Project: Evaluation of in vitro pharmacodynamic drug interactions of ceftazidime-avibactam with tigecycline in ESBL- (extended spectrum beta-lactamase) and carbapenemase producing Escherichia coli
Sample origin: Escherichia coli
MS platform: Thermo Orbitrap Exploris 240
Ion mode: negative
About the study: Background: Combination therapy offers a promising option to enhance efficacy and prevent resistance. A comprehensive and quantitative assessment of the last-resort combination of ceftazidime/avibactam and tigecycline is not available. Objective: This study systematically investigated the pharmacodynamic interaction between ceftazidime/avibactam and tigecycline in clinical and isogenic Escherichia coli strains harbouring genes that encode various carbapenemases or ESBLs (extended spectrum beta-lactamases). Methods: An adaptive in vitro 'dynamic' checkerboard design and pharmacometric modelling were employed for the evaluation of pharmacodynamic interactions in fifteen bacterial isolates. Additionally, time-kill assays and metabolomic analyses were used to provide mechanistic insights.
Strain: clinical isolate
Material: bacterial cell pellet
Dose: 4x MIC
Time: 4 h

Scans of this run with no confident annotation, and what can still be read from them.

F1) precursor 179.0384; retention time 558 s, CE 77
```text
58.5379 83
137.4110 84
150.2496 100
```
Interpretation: Ion formula probably C6H11O4S-. A better scan would help confirm this. Much of the strong signal is not assigned to this ion.

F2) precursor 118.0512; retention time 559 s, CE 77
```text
62.7326 2
65.7908 2
74.0249 100 "C2H4NO2- (loss of C2H4O)"
89.6508 3
107.5898 2
118.0514 21 "precursor"
```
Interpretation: C4H8NO3-; most likely C4H9NO3 as [M-H]-. No structure assigned. A better scan would help confirm this. Estimated probability 0.91.
Chance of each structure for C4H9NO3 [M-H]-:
- threonine, CC(O)C(N)C(=O)O 0.32
- O-methylserine, COCC(N)C(=O)O 0.05
- something else 0.63

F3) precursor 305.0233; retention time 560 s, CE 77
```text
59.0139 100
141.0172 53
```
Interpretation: Probably not a sample metabolite as such: salt cluster ion, C8H12O8Na3-. Estimated probability 0.97.

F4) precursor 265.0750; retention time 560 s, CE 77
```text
55.0334 5
59.0139 100 "C2H3O2-"
127.6369 5
150.6447 5
169.3343 5
```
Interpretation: C10H17O6S-; most likely C10H18O6S as [M-H]-. No structure assigned. A better scan would help confirm this. Estimated probability 0.71.

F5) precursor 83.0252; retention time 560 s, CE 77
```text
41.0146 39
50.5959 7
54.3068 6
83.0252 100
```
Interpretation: C3H3N2O-; most likely C3H4N2O as [M-H]-. No structure assigned. A better scan would help confirm this. Estimated probability 0.76.
Chance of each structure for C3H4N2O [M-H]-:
- 1,3-Dihydroimidazol-2-one, O=c1[nH]cc[nH]1 0.26
- Cyanoacetamide, N#CCC(N)=O 0.04
- something else 0.70

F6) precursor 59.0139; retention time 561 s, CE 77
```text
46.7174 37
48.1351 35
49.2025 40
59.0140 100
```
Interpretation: Composition C2H3O2-; not identified further. A better scan would help confirm this. Much of the strong signal is not assigned to this ion.

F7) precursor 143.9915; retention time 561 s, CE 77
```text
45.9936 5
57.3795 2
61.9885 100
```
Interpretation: Probably not a sample metabolite as such: salt cluster ion, C2H3NO5Na-. A better scan would help confirm this. Estimated probability 0.95.

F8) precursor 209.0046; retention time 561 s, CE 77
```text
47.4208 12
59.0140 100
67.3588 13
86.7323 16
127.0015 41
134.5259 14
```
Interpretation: Probably not a sample metabolite as such: salt cluster ion, C5H7O6Na2-. Estimated probability 0.97.

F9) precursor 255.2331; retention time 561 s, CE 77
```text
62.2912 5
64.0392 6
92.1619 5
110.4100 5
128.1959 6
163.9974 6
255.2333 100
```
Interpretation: Ion formula probably C16H31O2-. A better scan would help confirm this.

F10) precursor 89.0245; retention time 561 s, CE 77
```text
43.0191 36 "C2H3O- (loss of CH2O2)"
43.0726 8
46.1323 9
68.2619 8
89.0246 100 "precursor"
```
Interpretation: Composition C3H5O3-; not identified further. A better scan would help confirm this. Estimated probability 0.98.

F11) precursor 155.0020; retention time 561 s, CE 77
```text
49.0126 100 "CH5S-"
73.0298 88 "C3H5O2- (loss of H2O3S)"
121.2066 95
```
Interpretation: Ion formula probably C3H7O5S-. A better scan would help confirm this. Estimated probability 0.79.

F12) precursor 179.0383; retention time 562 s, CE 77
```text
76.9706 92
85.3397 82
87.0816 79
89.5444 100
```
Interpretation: Ion formula probably C6H11O4S-. A better scan would help confirm this.

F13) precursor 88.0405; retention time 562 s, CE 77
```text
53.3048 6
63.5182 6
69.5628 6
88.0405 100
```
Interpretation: Ion formula probably C3H6NO2-. A better scan would help confirm this.

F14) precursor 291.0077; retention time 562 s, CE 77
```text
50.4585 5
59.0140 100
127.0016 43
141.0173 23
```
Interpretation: Composition C7H14Cl2N2O4P-; not identified further. A better scan would help confirm this.

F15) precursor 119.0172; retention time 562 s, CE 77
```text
56.8931 2
59.0139 2
59.9674 9
60.9753 12 "CHOS- (loss of C3H6O)"
76.9702 58 "CHO2S- (loss of C3H6)"
94.9808 5
101.0069 7 "C4H5OS- (loss of H2O)"
117.0015 3
119.0172 100 "precursor"
```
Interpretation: Ion formula probably C4H7O2S-. Estimated probability 0.51.

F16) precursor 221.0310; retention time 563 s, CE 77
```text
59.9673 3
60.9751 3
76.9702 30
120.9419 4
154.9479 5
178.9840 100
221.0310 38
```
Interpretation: Reads as inorganic or metal-containing ion. Estimated probability 0.80.

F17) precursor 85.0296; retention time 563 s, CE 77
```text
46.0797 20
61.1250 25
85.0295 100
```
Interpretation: Composition C4H5O2-; not identified further. A better scan would help confirm this.

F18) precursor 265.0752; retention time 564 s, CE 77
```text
53.9235 5
59.0140 100 "C2H3O2-"
61.8473 5
65.8651 6
95.3243 6
173.8001 6
241.5434 5
```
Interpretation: Ion formula probably C10H17O6S-. Estimated probability 0.54.

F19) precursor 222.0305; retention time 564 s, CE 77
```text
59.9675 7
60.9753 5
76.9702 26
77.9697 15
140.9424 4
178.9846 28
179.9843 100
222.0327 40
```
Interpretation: Reads as inorganic or metal-containing ion. Estimated probability 0.80.

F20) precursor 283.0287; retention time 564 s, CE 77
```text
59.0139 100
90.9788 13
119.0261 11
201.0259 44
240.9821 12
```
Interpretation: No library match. No formula scored well. Mass differences fit C3H6 to 240.9821.

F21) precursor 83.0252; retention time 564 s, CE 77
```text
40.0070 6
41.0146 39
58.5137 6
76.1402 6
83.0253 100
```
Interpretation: C3H3N2O-; most likely C3H4N2O as [M-H]-. No structure assigned. Estimated probability 0.98.
Chance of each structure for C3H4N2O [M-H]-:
- N-cyanoacetamide, CC(=O)NC#N 0.45
- something else 0.55

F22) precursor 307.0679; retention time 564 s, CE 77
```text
53.0277 13
59.0141 33 "C2H3O2-"
65.0693 11
85.0296 100 "C4H5O2-"
141.0170 18
143.0205 14 "C2H7O7-"
178.9857 16
199.0022 13
199.8096 11
221.0316 15 "C7H9O8- (loss of C4H6O2)"
```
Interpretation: Ion formula probably C11H15O10-. A better scan would help confirm this. Estimated probability 0.81.
Chance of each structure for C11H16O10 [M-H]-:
- diacetyl 2-(2,3-dihydroxypropoxy)-3-hydroxybutanedioate, CC(=O)OC(=O)C(O)C(OCC(O)CO)C(=O)OC(C)=O 0.19
- something else 0.81
